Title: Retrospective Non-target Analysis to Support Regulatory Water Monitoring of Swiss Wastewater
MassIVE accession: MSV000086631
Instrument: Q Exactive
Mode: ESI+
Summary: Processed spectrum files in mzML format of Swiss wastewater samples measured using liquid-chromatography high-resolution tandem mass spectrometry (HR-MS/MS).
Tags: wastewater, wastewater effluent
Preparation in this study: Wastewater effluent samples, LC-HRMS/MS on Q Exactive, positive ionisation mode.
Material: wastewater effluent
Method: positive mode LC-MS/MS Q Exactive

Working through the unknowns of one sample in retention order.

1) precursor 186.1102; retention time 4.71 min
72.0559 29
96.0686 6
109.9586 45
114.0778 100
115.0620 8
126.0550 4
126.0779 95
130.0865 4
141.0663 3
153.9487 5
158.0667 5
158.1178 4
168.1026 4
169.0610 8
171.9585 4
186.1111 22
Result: Not annotated.

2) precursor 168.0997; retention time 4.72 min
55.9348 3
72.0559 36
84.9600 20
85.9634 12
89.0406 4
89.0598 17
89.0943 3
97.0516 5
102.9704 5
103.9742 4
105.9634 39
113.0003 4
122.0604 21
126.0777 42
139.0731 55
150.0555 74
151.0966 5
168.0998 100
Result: Ion formula probably C5H10N7+. This spectrum alone may not be enough to confirm it.

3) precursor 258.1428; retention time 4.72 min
84.0560 5 C3H6N3+
114.0778 10
126.0779 92
138.0779 100 C5H8N5+
186.1104 17
198.1104 60
Result: Ion formula probably C7H16N9O2+.

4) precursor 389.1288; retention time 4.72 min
129.0526 37 C4H10NaO3+
149.0240 5 C8H5O3+
153.0280 3
184.0590 8 C6H11NNaO4+
196.0336 19 C5H7N3NaO4+
201.0859 3
225.0605 8
241.0799 44 C8H14N2NaO5+
259.0905 100 C8H16N2NaO6+
296.0856 6 C10H15N3NaO6+
314.0965 8 C10H17N3NaO7+
389.1286 15 precursor
Result: Tentatively CCOC(=O)NNC(=O)OCCOCCOC(=O)NNC(=O)OCC (C12H22N4O9, [M+Na]+). Likely class: Carboxylic acids and derivatives.
Structure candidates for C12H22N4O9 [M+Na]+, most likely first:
CCOC(=O)NNC(=O)OCCOCCOC(=O)NNC(=O)OCC (0.57)
none of these (0.43)

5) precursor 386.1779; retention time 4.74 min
70.0291 17 C3H4NO+
85.0399 29 C3H5N2O+
87.0444 17 C4H7O2+
88.0394 8 C3H6NO2+
97.0399 13 C4H5N2O+
99.0557 12 C4H7N2O+
101.0601 7 C5H9O2+
103.0393 30 C4H7O3+
107.0704 7 C4H11O3+
111.0557 15 C5H7N2O+
113.0349 100 C4H5N2O2+
119.0707 9 C5H11O3+
121.0499 7 C4H9O4+
127.0506 49 C5H7N2O2+
143.0455 11 C5H7N2O3+
145.0611 11 C5H9N2O3+
213.0875 9
231.0983 24
Result: Ion formula probably C13H28N3O10+.

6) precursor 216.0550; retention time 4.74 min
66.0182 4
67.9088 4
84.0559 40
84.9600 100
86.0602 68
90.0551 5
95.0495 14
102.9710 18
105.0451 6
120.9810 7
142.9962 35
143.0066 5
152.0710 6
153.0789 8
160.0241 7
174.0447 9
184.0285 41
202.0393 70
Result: Probably not a sample metabolite as such: calcium adduct ion, CaC7H14NO4+.

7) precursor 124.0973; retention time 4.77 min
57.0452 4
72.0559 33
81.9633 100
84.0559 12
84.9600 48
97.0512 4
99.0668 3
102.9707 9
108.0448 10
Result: Not annotated.

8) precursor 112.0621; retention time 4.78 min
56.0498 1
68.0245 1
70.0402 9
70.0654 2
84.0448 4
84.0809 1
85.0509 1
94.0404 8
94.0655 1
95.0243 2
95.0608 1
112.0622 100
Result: Ion C3H6N5+, likely [M+H]+ of C3H5N5; structure open.

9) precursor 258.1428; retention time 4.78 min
72.0557 3
74.0967 5
84.0559 3
114.0777 11
126.0779 87
138.0779 100 C5H8N5+
186.1104 14
198.1105 61
Result: Ion formula probably C7H16N9O2+.

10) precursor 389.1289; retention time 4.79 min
127.0505 14 C5H7N2O2+
129.0527 32 C4H10NaO3+
149.0235 6 C8H5O3+
184.0588 6 C6H11NNaO4+
196.0335 9 C5H7N3NaO4+
225.0608 5
241.0801 29 C8H14N2NaO5+
259.0907 100 C8H16N2NaO6+
296.0870 3
314.0972 6 C10H17N3NaO7+
389.1281 12 precursor
Result: Tentatively CCOC(=O)NNC(=O)OCCOCCOC(=O)NNC(=O)OCC (C12H22N4O9, [M+Na]+). Likely class: Carboxylic acids and derivatives.
Structure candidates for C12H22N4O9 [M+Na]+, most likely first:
CCOC(=O)NNC(=O)OCCOCCOC(=O)NNC(=O)OCC (0.57)
none of these (0.43)

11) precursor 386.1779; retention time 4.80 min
70.0291 17 C3H4NO+
85.0398 33 C3H5N2O+
87.0442 22 C4H7O2+
88.0394 6 C3H6NO2+
97.0399 14 C4H5N2O+
99.0554 14 C4H7N2O+
101.0601 7 C5H9O2+
103.0394 32 C4H7O3+
111.0554 15 C5H7N2O+
113.0349 100 C4H5N2O2+
119.0706 10 C5H11O3+
121.0499 9 C4H9O4+
127.0507 47 C5H7N2O2+
143.0455 13 C5H7N2O3+
145.0613 10 C5H9N2O3+
158.0813 8 C7H12NO3+
213.0877 11
231.0978 22
Result: Ion formula probably C13H28N3O10+.

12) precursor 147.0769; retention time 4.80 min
72.0446 30 C3H6NO+
84.0446 2 C4H6NO+
84.0810 2
84.9612 7
85.9587 4
89.0711 5 C3H9N2O+
103.0540 2
105.0039 2
105.0202 5
115.0042 2
119.0191 2
119.0852 3
123.9641 2
129.0661 2 C5H9N2O2+
130.0863 3
132.9663 2
133.0155 5
147.0767 100 precursor
Result: Ion C5H11N2O3+, likely [M+H]+ of C5H10N2O3; structure open.

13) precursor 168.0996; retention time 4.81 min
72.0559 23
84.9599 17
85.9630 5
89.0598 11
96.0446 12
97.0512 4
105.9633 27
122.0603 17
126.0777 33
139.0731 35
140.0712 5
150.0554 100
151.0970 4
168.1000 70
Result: Ion formula probably C5H10N7+. This spectrum alone may not be enough to confirm it.

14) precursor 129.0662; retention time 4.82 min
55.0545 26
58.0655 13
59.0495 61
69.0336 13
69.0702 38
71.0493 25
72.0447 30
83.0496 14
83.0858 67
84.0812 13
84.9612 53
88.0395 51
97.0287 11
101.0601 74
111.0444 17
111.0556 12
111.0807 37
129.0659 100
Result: Composition C5H9N2O2+; not identified further.

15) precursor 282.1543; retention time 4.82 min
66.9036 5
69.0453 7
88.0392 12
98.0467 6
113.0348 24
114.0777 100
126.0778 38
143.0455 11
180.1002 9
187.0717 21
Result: Low-mass fragments fit 143.0455 C5H7N2O3+, 113.0348 C4H5N2O2+, 88.0392 C3H6NO2+, 69.0453 C3H5N2+.

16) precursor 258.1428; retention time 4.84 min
74.0967 16
84.0559 5 C3H6N3+
114.0779 15
126.0779 95
138.0779 100 C5H8N5+
186.1104 18
198.1104 61
258.1436 3 precursor
Result: Ion formula probably C7H16N9O2+.

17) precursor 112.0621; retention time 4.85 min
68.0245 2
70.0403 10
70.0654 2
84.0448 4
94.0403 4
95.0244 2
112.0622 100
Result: Ion C3H6N5+, likely [M+H]+ of C3H5N5; structure open.

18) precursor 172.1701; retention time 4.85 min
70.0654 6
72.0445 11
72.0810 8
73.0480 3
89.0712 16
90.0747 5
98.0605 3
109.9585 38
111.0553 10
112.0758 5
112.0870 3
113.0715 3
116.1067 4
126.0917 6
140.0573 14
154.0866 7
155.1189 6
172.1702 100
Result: Ion formula probably C10H22NO+.

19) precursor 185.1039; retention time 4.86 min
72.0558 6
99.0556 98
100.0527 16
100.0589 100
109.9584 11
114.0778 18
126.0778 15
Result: Ion formula probably C7H13N4O2+. A better scan would help confirm this.

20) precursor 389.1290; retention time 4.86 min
101.0603 5 C5H9O2+
110.0218 5 C3H5NNaO2+
127.0508 11 C5H7N2O2+
129.0527 58 C4H10NaO3+
138.0296 5 C5H4N3O2+
149.0242 10 C8H5O3+
153.0282 6 C4H6N2NaO3+
184.0578 12
196.0336 100 C5H7N3NaO4+
213.0851 4 C7H14N2NaO4+
225.0601 35 C6H10N4NaO4+
241.0805 23 C8H14N2NaO5+
259.0907 87 C8H16N2NaO6+
314.0962 6 C10H17N3NaO7+
331.1242 6 C10H20N4NaO7+
389.1295 29 precursor
Result: Tentatively CCOC(=O)NNC(=O)OCCOCCOC(=O)NNC(=O)OCC (C12H22N4O9, [M+Na]+). Likely class: Carboxylic acids and derivatives.
Structure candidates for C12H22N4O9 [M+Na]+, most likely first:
CCOC(=O)NNC(=O)OCCOCCOC(=O)NNC(=O)OCC (0.55)
none of these (0.45)

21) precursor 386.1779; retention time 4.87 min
70.0186 6
70.0289 20 C3H4NO+
85.0401 28 C3H5N2O+
87.0442 20 C4H7O2+
89.0598 9 C4H9O2+
97.0402 11 C4H5N2O+
99.0556 9 C4H7N2O+
103.0393 33 C4H7O3+
111.0557 10 C5H7N2O+
113.0349 100 C4H5N2O2+
119.0709 13 C5H11O3+
127.0505 49 C5H7N2O2+
143.0453 11 C5H7N2O3+
145.0613 11 C5H9N2O3+
158.0820 6 C7H12NO3+
213.0884 13
231.0984 23
317.1396 6
Result: Ion formula probably C13H28N3O10+.

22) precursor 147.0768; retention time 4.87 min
58.0290 1
72.0446 36 C3H6NO+
84.0808 3
84.9608 5
85.9588 5
89.0712 4 C3H9N2O+
91.0543 2
105.0031 2
105.0206 3
123.9637 1
129.0660 3 C5H9N2O2+
130.0867 2
132.9663 3
133.0157 5
140.1288 1
147.0768 100 precursor
Result: Ion C5H11N2O3+, likely [M+H]+ of C5H10N2O3; structure open.

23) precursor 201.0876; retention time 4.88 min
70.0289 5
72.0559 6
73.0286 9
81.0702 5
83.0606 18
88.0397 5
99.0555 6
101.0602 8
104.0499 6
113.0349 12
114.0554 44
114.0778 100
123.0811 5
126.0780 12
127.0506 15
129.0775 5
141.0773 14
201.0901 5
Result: Ion formula probably C8H13N2O4+.

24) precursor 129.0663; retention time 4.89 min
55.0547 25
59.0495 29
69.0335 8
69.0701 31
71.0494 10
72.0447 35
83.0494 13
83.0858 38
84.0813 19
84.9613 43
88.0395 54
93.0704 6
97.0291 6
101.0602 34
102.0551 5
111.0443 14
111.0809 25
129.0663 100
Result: Composition C5H9N2O2+; not identified further.

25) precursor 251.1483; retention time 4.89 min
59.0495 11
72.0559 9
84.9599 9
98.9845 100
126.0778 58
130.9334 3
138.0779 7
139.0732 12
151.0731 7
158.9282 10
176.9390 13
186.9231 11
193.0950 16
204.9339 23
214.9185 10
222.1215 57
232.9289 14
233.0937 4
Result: Composition C8H15N10+; not identified further. Another ion of the same compound would help confirm this. Much of the strong signal is not assigned to this ion.
